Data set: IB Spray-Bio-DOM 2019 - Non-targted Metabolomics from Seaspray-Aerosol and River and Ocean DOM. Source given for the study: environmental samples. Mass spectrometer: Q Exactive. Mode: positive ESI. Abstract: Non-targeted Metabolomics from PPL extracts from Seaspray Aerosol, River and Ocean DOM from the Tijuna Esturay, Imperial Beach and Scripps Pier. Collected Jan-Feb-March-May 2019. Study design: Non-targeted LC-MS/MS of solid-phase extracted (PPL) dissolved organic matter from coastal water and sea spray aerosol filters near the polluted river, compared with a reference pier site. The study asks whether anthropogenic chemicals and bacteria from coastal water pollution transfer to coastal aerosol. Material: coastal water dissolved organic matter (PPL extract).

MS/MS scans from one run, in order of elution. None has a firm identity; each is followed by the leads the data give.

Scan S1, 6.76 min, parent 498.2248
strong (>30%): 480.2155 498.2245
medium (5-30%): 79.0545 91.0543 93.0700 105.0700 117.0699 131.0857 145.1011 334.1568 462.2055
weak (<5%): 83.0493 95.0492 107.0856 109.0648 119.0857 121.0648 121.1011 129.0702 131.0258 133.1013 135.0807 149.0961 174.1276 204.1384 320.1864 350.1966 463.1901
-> Mass differences fit H2O to 480.2155. Tentative formulas, best first: C24H37NO8P+, score 0.73; C29H33NNaO5+, score 0.11. The first would be C24H36NO8P as [M+H]+. Assuming C24H37NO8P+: peaks explained: 480.2155 C24H35NO7P+, 462.2055 C24H33NO6P+, 334.1568 C18H25NO3P+, 320.1864 C18H26NO4+, 145.1011 C11H13+, 131.0857 C10H11+, 117.0699 C9H9+, 105.0700 C8H9+, 95.0492 C6H7O+, 93.0700 C7H9+, 91.0543 C7H7+, 79.0545 C6H7+.

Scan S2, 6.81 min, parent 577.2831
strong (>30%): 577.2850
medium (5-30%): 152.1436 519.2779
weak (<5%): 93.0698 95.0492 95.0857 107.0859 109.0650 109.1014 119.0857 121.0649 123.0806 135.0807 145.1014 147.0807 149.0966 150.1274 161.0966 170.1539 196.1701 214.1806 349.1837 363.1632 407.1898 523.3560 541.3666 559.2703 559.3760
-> C25H46NaO13+; most likely C25H46O13 as [M+Na]+. No structure assigned. Class: Carboxylic acids and derivatives. A better scan would help confirm this.
Peak formulas, by exact mass: 577.2850 = precursor | 519.2779 = C23H44NaO11+ loss of C2H2O2 | 407.1898 = C16H32NaO10+ | 363.1632 = C14H28NaO9+ | 349.1837 = C14H30NaO8+ | 161.0966 = C11H13O+ | 149.0966 = C10H13O+ | 147.0807 = C10H11O+ | 145.1014 = C11H13+ | 135.0807 = C9H11O+ | 123.0806 = C8H11O+ | 121.0649 = C8H9O+ | 119.0857 = C9H11+ | 109.1014 = C8H13+ | 109.0650 = C7H9O+ | 107.0859 = C8H11+ | 95.0857 = C7H11+ | 95.0492 = C6H7O+ | 93.0698 = C7H9+

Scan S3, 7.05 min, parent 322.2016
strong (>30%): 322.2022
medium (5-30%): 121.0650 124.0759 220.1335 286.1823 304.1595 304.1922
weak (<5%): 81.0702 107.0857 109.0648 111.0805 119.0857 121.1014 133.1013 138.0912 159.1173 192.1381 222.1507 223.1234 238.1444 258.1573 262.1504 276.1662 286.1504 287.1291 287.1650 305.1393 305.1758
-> The ion is C18H28NO4+.

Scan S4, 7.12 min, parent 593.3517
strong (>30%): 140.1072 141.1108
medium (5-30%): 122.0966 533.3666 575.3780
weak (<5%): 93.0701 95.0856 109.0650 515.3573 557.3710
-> The ion is C27H54NaO12+. Another ion of the same compound would help confirm this.

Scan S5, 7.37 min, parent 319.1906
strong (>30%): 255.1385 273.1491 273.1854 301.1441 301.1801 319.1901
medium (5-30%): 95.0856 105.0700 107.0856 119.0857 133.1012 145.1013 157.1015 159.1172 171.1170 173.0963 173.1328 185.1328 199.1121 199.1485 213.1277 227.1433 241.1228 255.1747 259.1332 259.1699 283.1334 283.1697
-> The ion is C19H27O4+.
Peak formulas, by exact mass: 319.1901 = precursor | 301.1801 = C19H25O3+ loss of H2O | 283.1697 = C19H23O2+ loss of 2 H2O | 273.1854 = C18H25O2+ loss of CH2O2 | 273.1491 = C17H21O3+ loss of C2H6O | 259.1699 = C17H23O2+ loss of C2H4O2 | 259.1332 = C16H19O3+ loss of C3H8O | 255.1747 = C18H23O+ loss of CH2O2 + H2O | 255.1385 = C17H19O2+ loss of C2H8O2 | 241.1228 = C16H17O2+ loss of C3H10O2 | 227.1433 = C16H19O+ loss of C3H8O3 | 213.1277 = C15H17O+ | 199.1485 = C15H19+ | 199.1121 = C14H15O+ | 185.1328 = C14H17+ | 173.1328 = C13H17+ | 173.0963 = C12H13O+ | 171.1170 = C13H15+ | 159.1172 = C12H15+ | 157.1015 = C12H13+ | 145.1013 = C11H13+ | 133.1012 = C10H13+ | 119.0857 = C9H11+ | 107.0856 = C8H11+ | 105.0700 = C8H9+ | 95.0856 = C7H11+

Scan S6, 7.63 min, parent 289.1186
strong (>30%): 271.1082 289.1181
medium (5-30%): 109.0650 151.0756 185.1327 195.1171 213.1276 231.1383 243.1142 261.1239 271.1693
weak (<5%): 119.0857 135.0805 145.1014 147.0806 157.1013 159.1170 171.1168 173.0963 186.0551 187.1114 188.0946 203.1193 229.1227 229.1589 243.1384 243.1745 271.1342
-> C15H17N2O4+; most likely C15H16N2O4 as [M+H]+. No structure assigned.

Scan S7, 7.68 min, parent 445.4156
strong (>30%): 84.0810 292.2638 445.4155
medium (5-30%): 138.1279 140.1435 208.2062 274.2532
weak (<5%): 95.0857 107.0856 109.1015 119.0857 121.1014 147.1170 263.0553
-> C29H53N2O+; most likely C29H52N2O as [M+H]+. No structure assigned.
Peak formulas, by exact mass: 445.4155 = precursor | 292.2638 = C19H34NO+ | 274.2532 = C19H32N+ | 208.2062 = C14H26N+ | 140.1435 = C9H18N+ | 138.1279 = C9H16N+ | 84.0810 = C5H10N+
Ranked candidates for C29H52N2O [M+H]+: CC(C)=CCNCCCCN(CC=C(C)C)CC1C(C)=CCC2C(C)(C)C(O)CCC12C, p=0.13 | something else, p=0.87

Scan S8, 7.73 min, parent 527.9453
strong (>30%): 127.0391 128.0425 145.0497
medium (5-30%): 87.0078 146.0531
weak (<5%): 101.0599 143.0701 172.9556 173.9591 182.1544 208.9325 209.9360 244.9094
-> Small ions: 145.0497 C6H9O4+, 127.0391 C6H7O3+, 87.0078 C3H3O3+.
